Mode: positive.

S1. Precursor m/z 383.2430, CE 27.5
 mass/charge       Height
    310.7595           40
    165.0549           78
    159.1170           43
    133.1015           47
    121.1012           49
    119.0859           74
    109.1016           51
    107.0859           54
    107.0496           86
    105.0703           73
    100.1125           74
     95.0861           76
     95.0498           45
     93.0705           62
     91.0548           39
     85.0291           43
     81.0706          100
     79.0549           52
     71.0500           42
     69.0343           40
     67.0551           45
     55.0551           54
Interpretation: C21H35O6+; most likely C21H34O6 as [M+H]+. No structure assigned. Class: Prenol lipids.
Peaks:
165.0549: C9H9O3+
159.1170: C12H15+
133.1015: C10H13+
121.1012: C9H13+
119.0859: C9H11+
109.1016: C8H13+
107.0859: C8H11+
107.0496: C7H7O+
105.0703: C8H9+
95.0861: C7H11+
95.0498: C6H7O+
93.0705: C7H9+
91.0548: C7H7+
85.0291: C4H5O2+
81.0706: C6H9+
79.0549: C6H7+
71.0500: C4H7O+
69.0343: C4H5O+
67.0551: C5H7+
55.0551: C4H7+

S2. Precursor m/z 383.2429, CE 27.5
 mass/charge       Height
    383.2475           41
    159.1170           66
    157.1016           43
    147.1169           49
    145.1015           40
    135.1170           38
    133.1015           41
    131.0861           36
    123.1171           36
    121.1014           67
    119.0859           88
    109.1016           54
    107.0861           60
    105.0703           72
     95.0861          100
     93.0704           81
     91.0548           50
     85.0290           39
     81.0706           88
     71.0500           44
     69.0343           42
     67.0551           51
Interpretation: C21H35O6+; most likely C21H34O6 as [M+H]+. No structure assigned.
Peaks:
383.2475: C21H35O6+ (precursor)
159.1170: C12H15+
157.1016: C12H13+
147.1169: C11H15+
145.1015: C11H13+
135.1170: C10H15+
133.1015: C10H13+
131.0861: C10H11+
123.1171: C9H15+
121.1014: C9H13+
119.0859: C9H11+
109.1016: C8H13+
107.0861: C8H11+
105.0703: C8H9+
95.0861: C7H11+
93.0704: C7H9+
91.0548: C7H7+
85.0290: C4H5O2+
81.0706: C6H9+
71.0500: C4H7O+
69.0343: C4H5O+
67.0551: C5H7+

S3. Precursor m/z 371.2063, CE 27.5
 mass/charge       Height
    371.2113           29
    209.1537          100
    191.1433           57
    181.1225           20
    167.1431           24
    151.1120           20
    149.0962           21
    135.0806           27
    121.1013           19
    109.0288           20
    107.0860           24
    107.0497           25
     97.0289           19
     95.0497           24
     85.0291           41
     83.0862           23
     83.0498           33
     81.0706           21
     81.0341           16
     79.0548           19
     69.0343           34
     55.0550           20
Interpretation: Precursor loses C6H10O5 to 209.1537, C6H12O6 to 191.1433. Small ions: 167.1431 C11H19O+, 151.1120 C10H15O+, 149.0962 C10H13O+, 135.0806 C9H11O+, 121.1013 C9H13+, 109.0288 C6H5O2+, 107.0860 C8H11+, 107.0497 C7H7O+, 97.0289 C5H5O2+, 95.0497 C6H7O+, 85.0291 C4H5O2+, 83.0862 C6H11+, 83.0498 C5H7O+, 81.0341 C5H5O+, 79.0548 C6H7+. No confident formula. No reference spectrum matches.

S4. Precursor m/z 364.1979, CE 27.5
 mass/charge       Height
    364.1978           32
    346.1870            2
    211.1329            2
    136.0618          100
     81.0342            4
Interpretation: Ion formula probably C17H26N5O4+.
Peaks:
364.1978: C17H26N5O4+ (precursor)
136.0618: C5H6N5+

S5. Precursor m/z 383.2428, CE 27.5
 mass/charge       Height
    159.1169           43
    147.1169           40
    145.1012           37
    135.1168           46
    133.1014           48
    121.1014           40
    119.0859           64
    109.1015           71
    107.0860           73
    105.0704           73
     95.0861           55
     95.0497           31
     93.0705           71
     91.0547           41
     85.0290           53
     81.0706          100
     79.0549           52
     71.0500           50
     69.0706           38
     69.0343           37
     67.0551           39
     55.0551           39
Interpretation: C21H35O6+; most likely C21H34O6 as [M+H]+. No structure assigned.
Peaks:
159.1169: C12H15+
147.1169: C11H15+
145.1012: C11H13+
135.1168: C10H15+
133.1014: C10H13+
121.1014: C9H13+
119.0859: C9H11+
109.1015: C8H13+
107.0860: C8H11+
105.0704: C8H9+
95.0861: C7H11+
95.0497: C6H7O+
93.0705: C7H9+
91.0547: C7H7+
85.0290: C4H5O2+
81.0706: C6H9+
79.0549: C6H7+
71.0500: C4H7O+
69.0706: C5H9+
69.0343: C4H5O+
67.0551: C5H7+
55.0551: C4H7+

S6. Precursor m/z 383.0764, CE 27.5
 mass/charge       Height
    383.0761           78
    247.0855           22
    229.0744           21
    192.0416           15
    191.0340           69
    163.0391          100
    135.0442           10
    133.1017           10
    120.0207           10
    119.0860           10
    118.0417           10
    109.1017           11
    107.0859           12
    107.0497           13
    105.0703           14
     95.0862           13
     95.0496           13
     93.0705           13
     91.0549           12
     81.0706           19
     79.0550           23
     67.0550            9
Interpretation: Ion formula probably C20H15O8+.
Peaks:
383.0761: C20H15O8+ (precursor)
192.0416: C10H8O4+•
191.0340: C10H7O4+ loss of C10H8O4
163.0391: C9H7O3+
135.0442: C8H7O2+
107.0497: C7H7O+
105.0703: C8H9+
95.0496: C6H7O+
91.0549: C7H7+
79.0550: C6H7+
67.0550: C5H7+

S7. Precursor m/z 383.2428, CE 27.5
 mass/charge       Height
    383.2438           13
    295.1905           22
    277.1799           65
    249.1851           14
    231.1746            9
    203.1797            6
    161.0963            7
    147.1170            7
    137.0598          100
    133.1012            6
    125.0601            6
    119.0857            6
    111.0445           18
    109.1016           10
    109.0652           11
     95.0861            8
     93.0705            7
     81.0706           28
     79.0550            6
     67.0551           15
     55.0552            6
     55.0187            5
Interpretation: C21H35O6+; most likely C21H34O6 as [M+H]+. No structure assigned.
Peaks:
383.2438: C21H35O6+ (precursor)
295.1905: C17H27O4+ loss of C4H8O2
277.1799: C17H25O3+ loss of C4H10O3
249.1851: C16H25O2+ loss of C5H10O4
231.1746: C16H23O+ loss of C5H12O5
203.1797: C15H23+ loss of C6H12O6
161.0963: C11H13O+
147.1170: C11H15+
137.0598: C8H9O2+
133.1012: C10H13+
125.0601: C7H9O2+
119.0857: C9H11+
111.0445: C6H7O2+
109.1016: C8H13+
109.0652: C7H9O+
95.0861: C7H11+
93.0705: C7H9+
81.0706: C6H9+
79.0550: C6H7+
67.0551: C5H7+
55.0552: C4H7+
55.0187: C3H3O+

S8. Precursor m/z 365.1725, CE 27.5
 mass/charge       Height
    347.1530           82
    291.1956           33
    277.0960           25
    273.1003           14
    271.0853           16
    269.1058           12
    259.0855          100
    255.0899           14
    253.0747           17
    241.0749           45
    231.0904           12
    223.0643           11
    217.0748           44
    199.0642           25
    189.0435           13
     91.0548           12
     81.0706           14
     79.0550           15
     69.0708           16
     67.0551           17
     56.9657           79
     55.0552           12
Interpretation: Likely calcium adduct ion: CaC14H31NO7+.

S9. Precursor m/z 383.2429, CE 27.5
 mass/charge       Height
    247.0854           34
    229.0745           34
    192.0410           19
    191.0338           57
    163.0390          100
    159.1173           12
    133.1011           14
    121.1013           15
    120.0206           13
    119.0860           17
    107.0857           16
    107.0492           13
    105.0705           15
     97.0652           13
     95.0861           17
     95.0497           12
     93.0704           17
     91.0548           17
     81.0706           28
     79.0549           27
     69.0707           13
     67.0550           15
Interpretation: Ion formula probably C21H35O6+.
Peaks:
191.0338: C10H7O4+ loss of C11H28O2
163.0390: C9H7O3+
159.1173: C12H15+
133.1011: C10H13+
121.1013: C9H13+
120.0206: C7H4O2+•
119.0860: C9H11+
107.0857: C8H11+
107.0492: C7H7O+
105.0705: C8H9+
97.0652: C6H9O+
95.0861: C7H11+
95.0497: C6H7O+
93.0704: C7H9+
91.0548: C7H7+
81.0706: C6H9+
79.0549: C6H7+
69.0707: C5H9+
67.0550: C5H7+

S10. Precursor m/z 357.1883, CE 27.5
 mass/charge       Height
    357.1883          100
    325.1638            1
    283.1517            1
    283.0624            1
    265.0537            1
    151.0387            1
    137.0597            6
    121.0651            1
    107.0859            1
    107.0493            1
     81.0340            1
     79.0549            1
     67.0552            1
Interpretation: Precursor loses CH4O to 325.1638. Candidate ion formulas, none certain: C16H30NaO7+ 0.50; C22H29O2S+ 0.11. Top candidate: [M+Na]+ of C16H30O7. Assuming C16H30NaO7+: fragment formulas: 325.1638 C15H26NaO6+, 283.1517 C13H24NaO5+, 151.0387 C8H7O3+, 137.0597 C8H9O2+, 121.0651 C8H9O+, 107.0859 C8H11+, 107.0493 C7H7O+, 81.0340 C5H5O+, 79.0549 C6H7+, 67.0552 C5H7+. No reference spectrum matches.

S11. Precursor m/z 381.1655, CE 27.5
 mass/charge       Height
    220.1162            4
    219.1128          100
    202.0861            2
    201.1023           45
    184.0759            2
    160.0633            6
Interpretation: C18H25N2O7+; most likely C18H24N2O7 as [M+H]+. No structure assigned.
Peaks:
219.1128: C12H15N2O2+ loss of C6H10O5
201.1023: C12H13N2O+ loss of C6H12O6

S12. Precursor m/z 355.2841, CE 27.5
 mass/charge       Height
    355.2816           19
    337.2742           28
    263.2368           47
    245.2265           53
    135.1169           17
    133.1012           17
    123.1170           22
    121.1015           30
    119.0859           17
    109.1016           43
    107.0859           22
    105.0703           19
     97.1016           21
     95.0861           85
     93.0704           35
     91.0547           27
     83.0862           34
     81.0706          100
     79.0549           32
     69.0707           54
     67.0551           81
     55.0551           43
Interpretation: C21H39O4+; most likely C21H38O4 as [M+H]+. No structure assigned.
Peaks:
355.2816: C21H39O4+ (precursor)
337.2742: C21H37O3+ loss of H2O
263.2368: C18H31O+ loss of C3H8O3
245.2265: C18H29+ loss of C3H10O4
135.1169: C10H15+
133.1012: C10H13+
123.1170: C9H15+
121.1015: C9H13+
119.0859: C9H11+
109.1016: C8H13+
107.0859: C8H11+
105.0703: C8H9+
97.1016: C7H13+
95.0861: C7H11+
93.0704: C7H9+
91.0547: C7H7+
83.0862: C6H11+
81.0706: C6H9+
79.0549: C6H7+
69.0707: C5H9+
67.0551: C5H7+
55.0551: C4H7+

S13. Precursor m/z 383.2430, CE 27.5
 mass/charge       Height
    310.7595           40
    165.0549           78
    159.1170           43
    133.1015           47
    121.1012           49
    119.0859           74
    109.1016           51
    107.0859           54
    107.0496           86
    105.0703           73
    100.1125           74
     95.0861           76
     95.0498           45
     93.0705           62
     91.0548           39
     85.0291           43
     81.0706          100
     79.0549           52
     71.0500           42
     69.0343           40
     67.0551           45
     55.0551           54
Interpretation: C21H35O6+; most likely C21H34O6 as [M+H]+. No structure assigned.
Peaks:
165.0549: C9H9O3+
159.1170: C12H15+
133.1015: C10H13+
121.1012: C9H13+
119.0859: C9H11+
109.1016: C8H13+
107.0859: C8H11+
107.0496: C7H7O+
105.0703: C8H9+
95.0861: C7H11+
95.0498: C6H7O+
93.0705: C7H9+
91.0548: C7H7+
85.0291: C4H5O2+
81.0706: C6H9+
79.0549: C6H7+
71.0500: C4H7O+
69.0343: C4H5O+
67.0551: C5H7+
55.0551: C4H7+

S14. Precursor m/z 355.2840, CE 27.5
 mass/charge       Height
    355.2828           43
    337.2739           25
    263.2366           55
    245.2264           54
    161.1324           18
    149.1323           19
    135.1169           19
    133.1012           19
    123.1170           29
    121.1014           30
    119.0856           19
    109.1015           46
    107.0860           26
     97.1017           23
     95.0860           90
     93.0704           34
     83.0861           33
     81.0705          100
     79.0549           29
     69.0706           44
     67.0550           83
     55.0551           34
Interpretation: C21H39O4+; most likely C21H38O4 as [M+H]+. No structure assigned.
Peaks:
355.2828: C21H39O4+ (precursor)
337.2739: C21H37O3+ loss of H2O
263.2366: C18H31O+ loss of C3H8O3
245.2264: C18H29+ loss of C3H10O4
161.1324: C12H17+ loss of C9H22O4
149.1323: C11H17+
135.1169: C10H15+
133.1012: C10H13+
123.1170: C9H15+
121.1014: C9H13+
119.0856: C9H11+
109.1015: C8H13+
107.0860: C8H11+
97.1017: C7H13+
95.0860: C7H11+
93.0704: C7H9+
83.0861: C6H11+
81.0705: C6H9+
79.0549: C6H7+
69.0706: C5H9+
67.0550: C5H7+
55.0551: C4H7+

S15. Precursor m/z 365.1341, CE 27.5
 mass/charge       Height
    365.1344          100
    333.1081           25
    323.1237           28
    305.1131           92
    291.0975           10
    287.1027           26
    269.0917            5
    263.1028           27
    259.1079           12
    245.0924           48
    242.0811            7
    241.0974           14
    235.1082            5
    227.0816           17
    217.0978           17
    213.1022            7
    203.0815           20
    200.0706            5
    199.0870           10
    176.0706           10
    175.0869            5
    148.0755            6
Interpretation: C17H21N2O7+; most likely C17H20N2O7 as [M+H]+. No structure assigned.
Peaks:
365.1344: C17H21N2O7+ (precursor)
333.1081: C16H17N2O6+ loss of CH4O
323.1237: C15H19N2O6+ loss of C2H2O
305.1131: C15H17N2O5+ loss of C2H4O2
291.0975: C14H15N2O5+ loss of C3H6O2
287.1027: C15H15N2O4+ loss of C2H6O3
263.1028: C13H15N2O4+ loss of C4H6O3
259.1079: C14H15N2O3+ loss of C3H6O4
245.0924: C13H13N2O3+ loss of C4H8O4
242.0811: C14H12NO3+ loss of C3H9NO4
241.0974: C14H13N2O2+ loss of C3H8O5
235.1082: C12H15N2O3+ loss of C5H6O4
227.0816: C13H11N2O2+ loss of C4H10O5
217.0978: C12H13N2O2+ loss of C5H8O5
213.1022: C13H13N2O+ loss of C4H8O6
203.0815: C11H11N2O2+ loss of C6H10O5
200.0706: C12H10NO2+ loss of C5H11NO5
199.0870: C12H11N2O+ loss of C5H10O6
176.0706: C10H10NO2+ loss of C7H11NO5
175.0869: C10H11N2O+ loss of C7H10O6
148.0755: C9H10NO+

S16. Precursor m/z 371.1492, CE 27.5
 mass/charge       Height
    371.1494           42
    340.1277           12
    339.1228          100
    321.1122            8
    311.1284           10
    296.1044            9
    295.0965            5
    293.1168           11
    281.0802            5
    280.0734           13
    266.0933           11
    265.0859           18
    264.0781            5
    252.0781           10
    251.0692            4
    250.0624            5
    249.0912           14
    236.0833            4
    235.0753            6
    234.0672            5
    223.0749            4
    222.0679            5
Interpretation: C21H23O6+; most likely C21H22O6 as [M+H]+. No structure assigned.
Peaks:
371.1494: C21H23O6+ (precursor)
339.1228: C20H19O5+ loss of CH4O
321.1122: C20H17O4+ loss of CH6O2
311.1284: C19H19O4+ loss of C2H4O2
295.0965: C18H15O4+ loss of C3H8O2
280.0734: C17H12O4+•
265.0859: C17H13O3+ loss of C4H10O3
252.0781: C16H12O3+•
249.0912: C17H13O2+ loss of C4H10O4
235.0753: C16H11O2+ loss of C5H12O4

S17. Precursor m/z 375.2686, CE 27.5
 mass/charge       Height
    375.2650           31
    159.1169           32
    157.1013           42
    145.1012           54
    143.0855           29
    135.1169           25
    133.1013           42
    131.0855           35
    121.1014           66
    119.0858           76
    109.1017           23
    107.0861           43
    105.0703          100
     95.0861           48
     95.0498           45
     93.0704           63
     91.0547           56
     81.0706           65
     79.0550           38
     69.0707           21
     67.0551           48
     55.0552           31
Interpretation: Ion formula probably C27H35O+.
Peaks:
375.2650: C27H35O+ (precursor)
159.1169: C12H15+
157.1013: C12H13+
145.1012: C11H13+
143.0855: C11H11+
135.1169: C10H15+
133.1013: C10H13+
131.0855: C10H11+
121.1014: C9H13+
119.0858: C9H11+
109.1017: C8H13+
107.0861: C8H11+
105.0703: C8H9+
95.0861: C7H11+
95.0498: C6H7O+
93.0704: C7H9+
91.0547: C7H7+
81.0706: C6H9+
79.0550: C6H7+
69.0707: C5H9+
67.0551: C5H7+
55.0552: C4H7+
Candidates, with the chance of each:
3-hydroxy-10'-apo-alpha-carotenal, CC(C=CC=O)=CC=CC=C(C)C=CC=C(C)C=CC1C(C)=CC(O)CC1(C)C as [M+H-H2O]+: 13%
CC(C=CC=O)=CC=CC=C(C)C=CC=C(C)C=CC1C(C)=CC=CC1(C)C as [M+H]+ (in silico): 9%
not listed: 78%

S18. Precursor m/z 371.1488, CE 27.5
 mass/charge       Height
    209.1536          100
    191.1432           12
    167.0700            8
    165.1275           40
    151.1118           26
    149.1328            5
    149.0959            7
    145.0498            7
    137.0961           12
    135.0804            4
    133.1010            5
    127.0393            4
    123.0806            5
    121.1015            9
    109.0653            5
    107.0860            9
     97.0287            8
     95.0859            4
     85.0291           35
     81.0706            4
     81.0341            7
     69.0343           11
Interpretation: Ion formula probably C21H23O6+.
Peaks:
191.1432: C13H19O+ loss of C8H4O5
167.0700: C9H11O3+
165.1275: C11H17O+
151.1118: C10H15O+
149.1328: C11H17+
149.0959: C10H13O+
145.0498: C6H9O4+
137.0961: C9H13O+
135.0804: C9H11O+
133.1010: C10H13+
127.0393: C6H7O3+
123.0806: C8H11O+
121.1015: C9H13+
109.0653: C7H9O+
107.0860: C8H11+
97.0287: C5H5O2+
85.0291: C4H5O2+
81.0341: C5H5O+
69.0343: C4H5O+

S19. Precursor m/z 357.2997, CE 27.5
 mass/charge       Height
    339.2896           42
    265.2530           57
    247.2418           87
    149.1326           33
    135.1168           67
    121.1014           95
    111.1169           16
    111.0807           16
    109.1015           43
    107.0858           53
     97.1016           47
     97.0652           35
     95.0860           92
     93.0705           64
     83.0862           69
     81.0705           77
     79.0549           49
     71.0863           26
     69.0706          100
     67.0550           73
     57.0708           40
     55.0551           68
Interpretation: A weak lead: MG 18:1, C21H40O4, [M+H]+.
Peaks:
339.2896: C21H39O3+ loss of H2O
265.2530: C18H33O+ loss of C3H8O3
247.2418: C18H31+ loss of C3H10O4
149.1326: C11H17+
135.1168: C10H15+
121.1014: C9H13+
111.1169: C8H15+
111.0807: C7H11O+
109.1015: C8H13+
107.0858: C8H11+
97.1016: C7H13+
97.0652: C6H9O+
95.0860: C7H11+
93.0705: C7H9+
83.0862: C6H11+
81.0705: C6H9+
79.0549: C6H7+
71.0863: C5H11+
69.0706: C5H9+
67.0550: C5H7+
57.0708: C4H9+
55.0551: C4H7+

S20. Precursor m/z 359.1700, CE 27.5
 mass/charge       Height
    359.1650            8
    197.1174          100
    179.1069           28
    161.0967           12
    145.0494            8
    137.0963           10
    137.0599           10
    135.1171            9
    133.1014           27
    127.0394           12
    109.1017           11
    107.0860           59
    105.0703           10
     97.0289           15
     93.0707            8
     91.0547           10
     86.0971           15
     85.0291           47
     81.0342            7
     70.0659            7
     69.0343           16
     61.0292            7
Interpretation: Precursor loses C6H10O5 to 197.1174, C6H12O6 to 179.1069. Small ions: 137.0963 C9H13O+, 135.1171 C10H15+, 133.1014 C10H13+, 127.0394 C6H7O3+, 109.1017 C8H13+, 107.0860 C8H11+, 105.0703 C8H9+, 97.0289 C5H5O2+, 91.0547 C7H7+, 81.0342 C5H5O+. No confident formula. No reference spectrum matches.

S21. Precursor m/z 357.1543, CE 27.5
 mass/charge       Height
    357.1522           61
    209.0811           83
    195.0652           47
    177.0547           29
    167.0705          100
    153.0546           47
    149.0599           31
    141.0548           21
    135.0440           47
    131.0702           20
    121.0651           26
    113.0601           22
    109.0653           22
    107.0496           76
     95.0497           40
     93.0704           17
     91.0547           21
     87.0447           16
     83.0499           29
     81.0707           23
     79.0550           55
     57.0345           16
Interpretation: Small ions: 153.0546 C8H9O3+, 141.0548 C7H9O3+, 131.0702 C6H11O3+, 121.0651 C8H9O+, 113.0601 C6H9O2+, 109.0653 C7H9O+, 107.0496 C7H7O+, 95.0497 C6H7O+, 93.0704 C7H9+, 91.0547 C7H7+, 87.0447 C4H7O2+. Often a marker: 91.0547 (benzyl or tropylium); isomers are possible. No confident formula. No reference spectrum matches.

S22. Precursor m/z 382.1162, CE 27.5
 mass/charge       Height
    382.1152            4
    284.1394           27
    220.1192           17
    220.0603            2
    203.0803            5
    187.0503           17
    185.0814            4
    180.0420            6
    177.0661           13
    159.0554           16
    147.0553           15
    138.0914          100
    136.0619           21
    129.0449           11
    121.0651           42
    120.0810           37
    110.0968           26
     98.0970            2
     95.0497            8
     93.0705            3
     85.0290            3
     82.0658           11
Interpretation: C16H21N3O6P+; most likely C16H20N3O6P as [M+H]+. No structure assigned.
Peaks:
382.1152: C16H21N3O6P+ (precursor)
284.1394: C16H18N3O2+ loss of H3PO4
187.0503: C10H7N2O2+ loss of C6H14NO4P
180.0420: C5H11NO4P+
177.0661: C9H9N2O2+
159.0554: C9H7N2O+
147.0553: C8H7N2O+
138.0914: C8H12NO+
129.0449: C8H5N2+
121.0651: C8H9O+
120.0810: C8H10N+
110.0968: C7H12N+
95.0497: C6H7O+
82.0658: C5H8N+

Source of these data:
Source given for the study: Hydrangea macrophylla
Acquired on: Q Exactive
Study: Reference metabolome of Hydrangea macrophylla, several tissues, redundant spectra removed
